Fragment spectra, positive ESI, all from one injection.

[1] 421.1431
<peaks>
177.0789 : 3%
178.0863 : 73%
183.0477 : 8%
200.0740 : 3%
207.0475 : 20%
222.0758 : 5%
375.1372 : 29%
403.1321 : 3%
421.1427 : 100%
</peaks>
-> Mass differences fit CH2O2 to 375.1372. Peaks explained: 375.1372 C19H23N2O4S+, 207.0475 C11H11O2S+, 178.0863 C10H12NO2+. C20H25N2O6S+; most likely C20H24N2O6S as [M+H]+. No structure assigned. (p = 0.70). Eluted at 3.9 min.

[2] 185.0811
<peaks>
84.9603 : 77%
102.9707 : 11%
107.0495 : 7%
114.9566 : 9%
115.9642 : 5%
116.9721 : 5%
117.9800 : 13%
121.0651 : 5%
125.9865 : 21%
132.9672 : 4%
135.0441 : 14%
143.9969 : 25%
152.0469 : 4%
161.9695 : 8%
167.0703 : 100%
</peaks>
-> Mass differences fit H2O to 167.0703. Fragment formulas: 167.0703 C9H11O3+, 135.0441 C8H7O2+, 107.0495 C7H7O+. Ion formula C9H13O4+; adduct and structure open. Much of the strong signal is not assigned to this ion. Eluted at 3.9 min.

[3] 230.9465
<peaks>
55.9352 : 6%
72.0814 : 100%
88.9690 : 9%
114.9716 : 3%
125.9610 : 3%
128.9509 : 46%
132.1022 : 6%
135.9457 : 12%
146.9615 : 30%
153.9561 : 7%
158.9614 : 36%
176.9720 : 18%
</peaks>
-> Likely inorganic or metal-containing ion. (p = 0.80). Eluted at 4.0 min.

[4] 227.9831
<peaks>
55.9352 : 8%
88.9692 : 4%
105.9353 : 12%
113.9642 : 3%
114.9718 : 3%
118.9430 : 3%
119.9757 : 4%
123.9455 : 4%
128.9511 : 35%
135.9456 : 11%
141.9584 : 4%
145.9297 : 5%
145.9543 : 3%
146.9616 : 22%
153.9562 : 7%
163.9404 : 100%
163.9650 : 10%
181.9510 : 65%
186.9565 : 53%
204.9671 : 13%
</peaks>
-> Likely inorganic or metal-containing ion. (p = 0.80). Eluted at 4.1 min.

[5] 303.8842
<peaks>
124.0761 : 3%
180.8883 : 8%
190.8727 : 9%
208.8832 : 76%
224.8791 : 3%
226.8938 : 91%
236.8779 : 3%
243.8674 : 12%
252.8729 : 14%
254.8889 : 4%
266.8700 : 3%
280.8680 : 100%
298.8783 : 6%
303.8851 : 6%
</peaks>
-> Likely inorganic or metal-containing ion. (p = 0.80). Eluted at 4.1 min.

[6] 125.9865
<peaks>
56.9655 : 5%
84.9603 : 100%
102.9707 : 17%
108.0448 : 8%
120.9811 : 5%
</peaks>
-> Reads as calcium adduct ion (CaC3H4NO2+). (p = 0.65). Eluted at 4.2 min.

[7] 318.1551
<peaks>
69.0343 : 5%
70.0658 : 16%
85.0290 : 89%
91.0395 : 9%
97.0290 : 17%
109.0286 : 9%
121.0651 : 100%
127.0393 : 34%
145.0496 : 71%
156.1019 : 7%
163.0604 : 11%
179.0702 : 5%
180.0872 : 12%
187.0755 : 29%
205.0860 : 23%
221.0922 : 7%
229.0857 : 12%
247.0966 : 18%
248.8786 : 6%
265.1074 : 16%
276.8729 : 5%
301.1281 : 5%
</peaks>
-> Peaks explained: 121.0651 C8H9O+, 85.0290 C4H5O2+. Tentatively Salidroside, OCC1OC(OCCc2ccc(O)cc2)C(O)C(O)C1O or a related isomer (C14H20O7, [M+NH4]+). Likely class: Organooxygen compounds. (p = 0.68). Eluted at 4.5 min.
Candidates for C14H20O7 [M+NH4]+, with the chance of each: Salidroside, OCC1OC(OCCc2ccc(O)cc2)C(O)C(O)C1O: 68%; OCCc1ccc(OC2OC(CO)C(O)C(O)C2O)cc1: 9%; not listed: 23%

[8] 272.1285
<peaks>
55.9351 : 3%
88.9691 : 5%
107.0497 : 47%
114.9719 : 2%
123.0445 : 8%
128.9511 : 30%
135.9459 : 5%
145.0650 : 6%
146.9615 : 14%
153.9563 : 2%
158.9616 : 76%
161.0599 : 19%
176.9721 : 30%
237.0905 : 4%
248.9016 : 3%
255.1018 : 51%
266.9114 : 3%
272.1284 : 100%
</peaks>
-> Mass differences fit NH3 to 255.1018. Fragments: 255.1018 C16H15O3+, 161.0599 C10H9O2+, 123.0445 C7H7O2+, 107.0497 C7H7O+. Ion formula C16H18NO3+; adduct and structure open. Eluted at 4.7 min.

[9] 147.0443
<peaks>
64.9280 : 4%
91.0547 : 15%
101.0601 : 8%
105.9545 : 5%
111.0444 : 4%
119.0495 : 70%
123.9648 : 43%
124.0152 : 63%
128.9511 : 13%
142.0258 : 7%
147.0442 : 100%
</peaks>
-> Mass differences fit CO to 119.0495. Main product ions: 119.0495 C8H7O+, 91.0547 C7H7+. Ion formula C9H7O2+; adduct and structure open. Eluted at 4.8 min.

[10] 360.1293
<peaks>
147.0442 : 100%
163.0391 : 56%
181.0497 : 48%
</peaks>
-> Ion formula C15H22NO9+; adduct and structure open. This scan alone may not settle the call. (p = 0.92). Eluted at 4.8 min.

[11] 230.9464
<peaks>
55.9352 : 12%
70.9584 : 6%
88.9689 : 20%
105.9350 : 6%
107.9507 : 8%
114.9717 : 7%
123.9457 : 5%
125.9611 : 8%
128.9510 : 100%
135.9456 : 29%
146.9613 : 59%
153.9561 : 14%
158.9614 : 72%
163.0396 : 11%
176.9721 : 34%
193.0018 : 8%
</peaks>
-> Likely inorganic or metal-containing ion. (p = 0.80). Eluted at 4.9 min.

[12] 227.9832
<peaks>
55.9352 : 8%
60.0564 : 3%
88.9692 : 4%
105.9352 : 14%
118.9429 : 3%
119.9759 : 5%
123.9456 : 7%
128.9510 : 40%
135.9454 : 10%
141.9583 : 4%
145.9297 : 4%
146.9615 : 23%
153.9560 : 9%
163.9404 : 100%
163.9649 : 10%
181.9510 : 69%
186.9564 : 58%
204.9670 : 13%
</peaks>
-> Likely inorganic or metal-containing ion. (p = 0.80). Eluted at 5.0 min.

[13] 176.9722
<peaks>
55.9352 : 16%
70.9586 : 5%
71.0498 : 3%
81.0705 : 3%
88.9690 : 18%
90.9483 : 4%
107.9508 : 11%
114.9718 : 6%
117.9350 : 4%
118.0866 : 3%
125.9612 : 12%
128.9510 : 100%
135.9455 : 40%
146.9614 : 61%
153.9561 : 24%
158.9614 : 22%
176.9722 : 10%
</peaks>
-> Likely inorganic or metal-containing ion. (p = 0.80). Eluted at 5.3 min.

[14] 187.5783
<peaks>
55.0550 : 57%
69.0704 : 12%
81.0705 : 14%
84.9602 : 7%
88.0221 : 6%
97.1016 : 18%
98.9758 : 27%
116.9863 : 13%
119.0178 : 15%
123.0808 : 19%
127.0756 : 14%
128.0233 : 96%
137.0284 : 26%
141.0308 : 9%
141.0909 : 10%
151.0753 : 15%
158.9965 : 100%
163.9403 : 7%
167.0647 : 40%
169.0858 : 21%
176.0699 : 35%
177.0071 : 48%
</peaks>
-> Formula: undetermined. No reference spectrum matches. Eluted at 5.4 min.

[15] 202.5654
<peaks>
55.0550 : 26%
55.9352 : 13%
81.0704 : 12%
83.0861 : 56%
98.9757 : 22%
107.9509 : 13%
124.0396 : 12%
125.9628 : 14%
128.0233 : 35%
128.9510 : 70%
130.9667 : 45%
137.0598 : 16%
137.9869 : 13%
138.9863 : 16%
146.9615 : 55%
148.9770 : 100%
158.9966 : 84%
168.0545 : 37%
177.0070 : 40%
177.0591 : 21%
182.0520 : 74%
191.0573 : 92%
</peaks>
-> Formula: undetermined. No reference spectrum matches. Eluted at 5.6 min.

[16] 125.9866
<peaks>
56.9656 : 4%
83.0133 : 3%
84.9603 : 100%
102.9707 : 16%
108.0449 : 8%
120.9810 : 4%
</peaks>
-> Reads as calcium adduct ion (CaC3H4NO2+). (p = 0.65). Eluted at 5.7 min.

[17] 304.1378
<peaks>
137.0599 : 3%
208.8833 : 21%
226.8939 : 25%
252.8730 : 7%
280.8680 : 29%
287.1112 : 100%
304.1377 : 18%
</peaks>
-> Mass differences fit NH3 to 287.1112. Candidate ion formulas, none certain: C17H22NO2S+ (28% of fragment height). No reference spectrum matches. Eluted at 5.7 min.

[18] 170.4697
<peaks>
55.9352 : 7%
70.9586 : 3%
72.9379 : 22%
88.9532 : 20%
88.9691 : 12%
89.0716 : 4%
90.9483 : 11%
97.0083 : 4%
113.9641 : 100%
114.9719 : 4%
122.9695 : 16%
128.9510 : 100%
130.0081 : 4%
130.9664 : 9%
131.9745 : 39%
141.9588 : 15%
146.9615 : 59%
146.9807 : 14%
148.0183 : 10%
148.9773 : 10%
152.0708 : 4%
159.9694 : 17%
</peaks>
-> Likely inorganic or metal-containing ion. (p = 0.80). Eluted at 5.7 min.

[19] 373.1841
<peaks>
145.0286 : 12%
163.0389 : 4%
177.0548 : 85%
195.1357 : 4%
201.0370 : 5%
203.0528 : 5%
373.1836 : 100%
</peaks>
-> Candidate ion formulas, none certain: C16H30NaO8+ (96% of fragment height); C22H29O3S+ (79% of fragment height). The first would be C16H30O8 as [M+Na]+. If C16H30NaO8+: assigned ions: 203.0528 C6H12NaO6+, 201.0370 C6H10NaO6+, 195.1357 C10H20NaO2+, 177.0548 C10H9O3+, 163.0389 C9H7O3+, 145.0286 C9H5O2+. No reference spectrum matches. Eluted at 5.8 min.

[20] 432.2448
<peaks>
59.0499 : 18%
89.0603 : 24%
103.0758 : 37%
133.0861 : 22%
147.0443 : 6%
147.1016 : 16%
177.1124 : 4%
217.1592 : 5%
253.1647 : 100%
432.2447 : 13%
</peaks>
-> Candidate ion formulas, none certain: C17H38NO11+ (91% of fragment height). The first would be C17H34O11 as [M+NH4]+. If C17H38NO11+: main product ions: 253.1647 C11H25O6+, 103.0758 C5H11O2+. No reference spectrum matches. Eluted at 5.8 min.

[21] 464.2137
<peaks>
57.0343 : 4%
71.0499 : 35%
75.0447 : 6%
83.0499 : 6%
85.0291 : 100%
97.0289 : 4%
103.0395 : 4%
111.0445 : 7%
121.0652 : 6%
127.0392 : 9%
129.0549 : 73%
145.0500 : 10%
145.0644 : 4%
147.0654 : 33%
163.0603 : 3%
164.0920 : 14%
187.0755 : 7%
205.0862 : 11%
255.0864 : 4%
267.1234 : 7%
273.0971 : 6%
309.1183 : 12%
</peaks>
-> Peaks explained: 147.0654 C6H11O4+, 129.0549 C6H9O3+, 85.0291 C4H5O2+, 71.0499 C4H7O+. Tentatively CC1OC(OCC2OC(OCCc3ccc(O)cc3)C(O)C(O)C2O)C(O)C(O)C1O or a related isomer (C20H30O11, [M+NH4]+). (p = 0.51). Eluted at 5.8 min.
Candidates for C20H30O11 [M+NH4]+, with the chance of each: crosatoside B, CC1OC(OC2C(OCCc3ccc(O)cc3)OC(CO)C(O)C2O)C(O)C(O)C1O: 8%; CC1OC(OCC2OC(Oc3ccc(CCO)cc3)C(O)C(O)C2O)C(O)C(O)C1O: 7%; CC1OC(OCC2OC(OCCc3ccc(O)cc3)C(O)C(O)C2O)C(O)C(O)C1O: 5%; not listed: 80%

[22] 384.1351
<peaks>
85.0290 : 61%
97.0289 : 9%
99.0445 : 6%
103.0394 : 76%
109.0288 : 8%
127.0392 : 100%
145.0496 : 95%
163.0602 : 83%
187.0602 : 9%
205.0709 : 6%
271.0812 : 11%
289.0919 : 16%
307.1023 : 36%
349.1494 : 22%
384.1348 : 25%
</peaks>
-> Low-mass fragments fit 163.0602 C6H11O5+, 145.0496 C6H9O4+, 127.0392 C6H7O3+, 109.0288 C6H5O2+, 103.0394 C4H7O3+, 99.0445 C5H7O2+, 97.0289 C5H5O2+, 85.0290 C4H5O2+. Possible markers: 163.0602 (hexose oxonium). Formula: undetermined. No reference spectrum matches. Eluted at 6.0 min.

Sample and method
Source: Piper nigrum
Acquired on: Q Exactive
Sample: material: leaf
Dataset: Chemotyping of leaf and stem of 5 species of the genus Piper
Keywords: piper
Accession: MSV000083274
